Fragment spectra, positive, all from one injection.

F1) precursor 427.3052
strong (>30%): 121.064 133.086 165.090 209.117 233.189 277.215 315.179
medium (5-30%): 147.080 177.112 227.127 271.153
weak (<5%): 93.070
Tentatively CC(C)(C)CC(C)(C)c1ccc(OCCOCCOCCOCCOCCO)cc1 or a related isomer (C24H42O6, [M+H]+). Likely class: Benzene and substituted derivatives. Confidence 0.52. tR 15.8 min.
Peak formulas, by exact mass: 315.179 = C16H27O6+; 277.215 = C18H29O2+; 271.153 = C14H23O5+; 233.189 = C16H25O+; 227.127 = C12H19O4+; 209.117 = C12H17O3+; 165.090 = C10H13O2+; 147.080 = C10H11O+; 121.064 = C8H9O+; 93.070 = C7H9+
Ranked candidates for C24H42O6 [M+H]+: CC(C)(C)CC(C)(C)c1ccc(OCCOCCOCCOCCOCCO)cc1 (40%); CCCCCC(C)(C)c1ccc(OCCOCCOCCOCCOCCO)cc1 (4%); none of these (56%)

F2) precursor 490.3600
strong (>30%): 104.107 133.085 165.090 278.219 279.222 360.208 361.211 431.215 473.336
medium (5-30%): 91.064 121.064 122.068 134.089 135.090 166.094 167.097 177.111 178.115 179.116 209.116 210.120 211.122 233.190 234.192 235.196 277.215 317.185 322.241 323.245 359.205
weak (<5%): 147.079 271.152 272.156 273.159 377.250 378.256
Mass differences fit NH3 to 473.336. Low-mass fragments fit 104.107 C5H14NO+. Commonly read as 104.107 (choline), though other structures fit. tR 15.8 min.

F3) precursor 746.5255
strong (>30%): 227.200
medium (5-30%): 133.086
Tentatively CCCCCCCCCCCC(=O)OCCOCCOCCOCCOCCOCCOCCOCCOCCOCCOCCOCCO or a related isomer (C36H72O14, [M+NH4]+). Likely class: Fatty Acyls. Confidence 0.51. tR 15.9 min.
Peak formulas, by exact mass: 227.200 = C14H27O2+; 133.086 = C6H13O3+
Ranked candidates for C36H72O14 [M+NH4]+: CCCCCCCCCCCC(=O)OCCOCCOCCOCCOCCOCCOCCOCCOCCOCCOCCOCCO (32%); none of these (68%)

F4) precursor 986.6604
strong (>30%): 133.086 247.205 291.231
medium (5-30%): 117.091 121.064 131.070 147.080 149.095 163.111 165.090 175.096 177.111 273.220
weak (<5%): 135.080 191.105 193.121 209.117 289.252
Tentatively CCCCCCCCCc1ccc(OCCOCCOCCOCCOCCOCCOCCOCCOCCOCCOCCOCCOCCOCCOCCOCCOCCO)cc1 or a related isomer (C49H92O18, [M+NH4]+). Confidence 0.51. tR 15.9 min.
Peak formulas, by exact mass: 291.231 = C19H31O2+; 273.220 = C19H29O+; 247.205 = C17H27O+; 177.111 = C8H17O4+; 175.096 = C8H15O4+; 165.090 = C10H13O2+; 163.111 = C11H15O+; 149.095 = C10H13O+; 147.080 = C10H11O+; 133.086 = C6H13O3+; 131.070 = C6H11O3+; 121.064 = C8H9O+; 117.091 = C6H13O2+
Ranked candidates for C49H92O18 [M+NH4]+: CCCCCCCCCc1ccc(OCCOCCOCCOCCOCCOCCOCCOCCOCCOCCOCCOCCOCCOCCOCCOCCOCCO)cc1 (36%); none of these (64%)

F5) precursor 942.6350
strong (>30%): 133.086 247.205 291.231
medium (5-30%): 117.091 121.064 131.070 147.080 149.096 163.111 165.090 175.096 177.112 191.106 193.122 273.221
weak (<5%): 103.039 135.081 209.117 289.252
Tentatively CCCCCCCCCc1ccc(OCCOCCOCCOCCOCCOCCOCCOCCOCCOCCOCCOCCOCCOCCOCCOCCO)cc1 or a related isomer (C47H88O17, [M+NH4]+). Confidence 0.51. tR 15.9 min.
Peak formulas, by exact mass: 291.231 = C19H31O2+; 273.221 = C19H29O+; 247.205 = C17H27O+; 193.122 = C12H17O2+; 191.106 = C12H15O2+; 177.112 = C8H17O4+; 175.096 = C8H15O4+; 165.090 = C10H13O2+; 163.111 = C11H15O+; 149.096 = C10H13O+; 147.080 = C10H11O+; 133.086 = C6H13O3+; 131.070 = C6H11O3+; 121.064 = C8H9O+; 117.091 = C6H13O2+
Ranked candidates for C47H88O17 [M+NH4]+: CCCCCCCCCc1ccc(OCCOCCOCCOCCOCCOCCOCCOCCOCCOCCOCCOCCOCCOCCOCCOCCO)cc1 (19%); CCCCCC(C)(CC)c1ccc(OCCOCCOCCOCCOCCOCCOCCOCCOCCOCCOCCOCCOCCOCCOCCOCCO)cc1 (5%); CCCCCCC(C)(C)c1ccc(OCCOCCOCCOCCOCCOCCOCCOCCOCCOCCOCCOCCOCCOCCOCCOCCO)cc1 (4%); CCCC(C)(CC(C)C)c1ccc(OCCOCCOCCOCCOCCOCCOCCOCCOCCOCCOCCOCCOCCOCCOCCOCCO)cc1 (3%); none of these (69%)

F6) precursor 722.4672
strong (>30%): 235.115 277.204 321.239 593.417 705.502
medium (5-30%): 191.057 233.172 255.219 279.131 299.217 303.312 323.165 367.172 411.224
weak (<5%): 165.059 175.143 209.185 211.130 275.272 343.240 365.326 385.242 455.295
The ion is C36H68NO13+. This scan alone may not settle the call. Some main peaks are unassigned, so the spectrum may be mixed. tR 16.1 min.

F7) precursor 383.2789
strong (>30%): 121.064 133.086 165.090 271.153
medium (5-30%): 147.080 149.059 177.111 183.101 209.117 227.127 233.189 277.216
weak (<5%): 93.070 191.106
Tentatively Triton X-45(n=4), CC(C)(C)CC(C)(C)c1ccc(OCCOCCOCCOCCO)cc1 or a related isomer (C22H38O5, [M+H]+). Confidence 0.53. tR 16.1 min.
Peak formulas, by exact mass: 277.216 = C18H29O2+; 271.153 = C14H23O5+; 233.189 = C16H25O+; 227.127 = C12H19O4+; 209.117 = C12H17O3+; 191.106 = C12H15O2+; 183.101 = C10H15O3+; 165.090 = C10H13O2+; 149.059 = C9H9O2+; 147.080 = C10H11O+; 121.064 = C8H9O+; 93.070 = C7H9+
Ranked candidates for C22H38O5 [M+H]+: Triton X-45(n=4), CC(C)(C)CC(C)(C)c1ccc(OCCOCCOCCOCCO)cc1 (44%); none of these (56%)

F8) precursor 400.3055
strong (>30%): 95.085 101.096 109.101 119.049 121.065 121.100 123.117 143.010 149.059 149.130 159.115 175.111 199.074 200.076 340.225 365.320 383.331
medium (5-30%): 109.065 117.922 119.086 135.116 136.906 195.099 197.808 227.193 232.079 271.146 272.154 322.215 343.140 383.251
Tentative composition C22H42NO5+. This ion alone may not settle the call. Confidence 0.88. tR 16.1 min.
Peak formulas, by exact mass: 175.111 = C12H15O+; 149.059 = C9H9O2+; 135.116 = C10H15+; 123.117 = C9H15+; 121.100 = C9H13+; 121.065 = C8H9O+; 119.086 = C9H11+; 119.049 = C8H7O+; 109.101 = C8H13+; 109.065 = C7H9O+; 101.096 = C6H13O+; 95.085 = C7H11+

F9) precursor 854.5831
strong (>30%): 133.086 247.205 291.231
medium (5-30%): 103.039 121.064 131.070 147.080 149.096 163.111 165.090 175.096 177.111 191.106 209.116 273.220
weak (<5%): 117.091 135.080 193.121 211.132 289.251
Tentatively CCCCCCCCCc1ccc(OCCOCCOCCOCCOCCOCCOCCOCCOCCOCCOCCOCCOCCOCCO)cc1 or a related isomer (C43H80O15, [M+NH4]+). Likely class: Phenol ethers. Confidence 0.52. tR 16.3 min.
Peak formulas, by exact mass: 291.231 = C19H31O2+; 289.251 = C20H33O+; 273.220 = C19H29O+; 247.205 = C17H27O+; 209.116 = C12H17O3+; 193.121 = C12H17O2+; 191.106 = C12H15O2+; 177.111 = C8H17O4+; 175.096 = C8H15O4+; 165.090 = C10H13O2+; 163.111 = C11H15O+; 149.096 = C10H13O+; 147.080 = C10H11O+; 135.080 = C9H11O+; 133.086 = C6H13O3+; 131.070 = C6H11O3+; 121.064 = C8H9O+; 117.091 = C6H13O2+; 103.039 = C4H7O3+
Ranked candidates for C43H80O15 [M+NH4]+: CCCCCCCCCc1ccc(OCCOCCOCCOCCOCCOCCOCCOCCOCCOCCOCCOCCOCCOCCO)cc1 (12%); CCC(C)CCC(CC)c1ccc(OCCOCCOCCOCCOCCOCCOCCOCCOCCOCCOCCOCCOCCOCCO)cc1 (4%); CCCCCCC(C)(C)c1ccc(OCCOCCOCCOCCOCCOCCOCCOCCOCCOCCOCCOCCOCCOCCO)cc1 (3%); none of these (81%)

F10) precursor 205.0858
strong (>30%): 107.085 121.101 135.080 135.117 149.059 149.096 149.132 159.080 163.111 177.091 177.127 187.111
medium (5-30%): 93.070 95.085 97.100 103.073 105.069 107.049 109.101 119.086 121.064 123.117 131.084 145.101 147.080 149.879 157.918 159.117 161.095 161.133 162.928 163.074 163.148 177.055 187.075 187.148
Tentative composition C12H13O3+. Confidence 0.62. tR 16.3 min.
Peak formulas, by exact mass: 187.075 = C12H11O2+ (H2O lost); 177.091 = C11H13O2+ (CO lost); 177.055 = C10H9O3+ (C2H4 lost); 163.074 = C10H11O2+ (C2H2O lost); 161.095 = C11H13O+ (CO2 lost); 159.080 = C11H11O+ (CH2O2 lost); 149.096 = C10H13O+ (C2O2 lost); 149.059 = C9H9O2+ (C3H4O lost); 147.080 = C10H11O+ (C2H2O2 lost); 135.080 = C9H11O+ (C3H2O2 lost); 131.084 = C10H11+ (C2H2O3 lost); 121.101 = C9H13+ (C3O3 lost); 121.064 = C8H9O+ (C4H4O2 lost); 119.086 = C9H11+ (C3H2O3 lost); 107.085 = C8H11+ (C4H2O3 lost); 107.049 = C7H7O+ (C5H6O2 lost); 105.069 = C8H9+; 93.070 = C7H9+
Ranked candidates for C12H14O4 [M+H-H2O]+: 4-(4-ethoxyphenyl)-4-oxobutanoic acid, CCOc1ccc(C(=O)CCC(=O)O)cc1 (17%); none of these (83%)

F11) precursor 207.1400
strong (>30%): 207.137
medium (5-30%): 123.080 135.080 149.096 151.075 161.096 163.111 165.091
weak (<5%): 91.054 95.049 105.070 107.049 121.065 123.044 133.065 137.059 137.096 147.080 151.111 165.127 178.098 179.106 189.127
C13H19O2+; most likely C13H18O2 as [M+H]+. No structure assigned. Confidence 0.75. tR 16.4 min.
Peak formulas, by exact mass: 207.137 = C13H19O2+ precursor; 189.127 = C13H17O+ (H2O lost); 179.106 = C11H15O2+ (C2H4 lost); 165.091 = C10H13O2+ (C3H6 lost); 163.111 = C11H15O+ (C2H4O lost); 161.096 = C11H13O+ (C2H6O lost); 151.111 = C10H15O+ (C3H4O lost); 151.075 = C9H11O2+ (C4H8 lost); 149.096 = C10H13O+ (C3H6O lost); 147.080 = C10H11O+ (C3H8O lost); 137.059 = C8H9O2+ (C5H10 lost); 135.080 = C9H11O+ (C4H8O lost); 133.065 = C9H9O+ (C4H10O lost); 123.080 = C8H11O+ (C5H8O lost); 123.044 = C7H7O2+ (C6H12 lost); 121.065 = C8H9O+ (C5H10O lost); 107.049 = C7H7O+; 105.070 = C8H9+; 95.049 = C6H7O+; 91.054 = C7H7+

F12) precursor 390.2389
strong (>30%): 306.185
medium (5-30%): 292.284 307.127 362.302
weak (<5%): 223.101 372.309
The ion is C21H32N3O4+. This scan alone may not settle the call. tR 16.4 min.

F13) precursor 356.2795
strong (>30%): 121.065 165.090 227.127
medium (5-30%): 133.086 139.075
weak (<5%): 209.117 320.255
Tentatively CC(C)(C)CC(C)(C)c1ccc(OCCOCCOCCO)cc1 or a related isomer (C20H34O4, [M+NH4]+). Likely class: Benzene and substituted derivatives. Confidence 0.52. tR 16.4 min.
Peak formulas, by exact mass: 227.127 = C12H19O4+; 165.090 = C10H13O2+; 139.075 = C8H11O2+; 121.065 = C8H9O+
Ranked candidates for C20H34O4 [M+NH4]+: CC(C)(C)CC(C)(C)c1ccc(OCCOCCOCCO)cc1 (38%); CCCCCC(C)(C)c1ccc(OCCOCCOCCO)cc1 (6%); none of these (56%)

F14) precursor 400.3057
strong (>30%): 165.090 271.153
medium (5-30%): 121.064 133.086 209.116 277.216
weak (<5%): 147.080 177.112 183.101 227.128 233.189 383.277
Tentatively Triton X-45(n=4), CC(C)(C)CC(C)(C)c1ccc(OCCOCCOCCOCCO)cc1 or a related isomer (C22H38O5, [M+NH4]+). Confidence 0.52. tR 16.5 min.
Peak formulas, by exact mass: 271.153 = C14H23O5+; 209.116 = C12H17O3+; 183.101 = C10H15O3+; 165.090 = C10H13O2+; 121.064 = C8H9O+
Ranked candidates for C22H38O5 [M+NH4]+: Triton X-45(n=4), CC(C)(C)CC(C)(C)c1ccc(OCCOCCOCCOCCO)cc1 (43%); CCCCCC(C)(C)c1ccc(OCCOCCOCCOCCO)cc1 (4%); none of these (53%)

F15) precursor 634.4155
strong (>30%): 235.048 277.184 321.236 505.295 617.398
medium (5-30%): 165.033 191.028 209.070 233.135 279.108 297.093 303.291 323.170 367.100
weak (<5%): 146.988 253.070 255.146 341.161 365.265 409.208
The ion is C32H60NO11+. This scan alone may not settle the call. tR 16.6 min.

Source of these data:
Species: Homo sapiens
Mass spectrometer: LTQ Orbitrap Velos
Method: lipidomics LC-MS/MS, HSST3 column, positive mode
Time: 12 h
Material: primary lung fibroblasts
Treatment: mock infection (control)
Study: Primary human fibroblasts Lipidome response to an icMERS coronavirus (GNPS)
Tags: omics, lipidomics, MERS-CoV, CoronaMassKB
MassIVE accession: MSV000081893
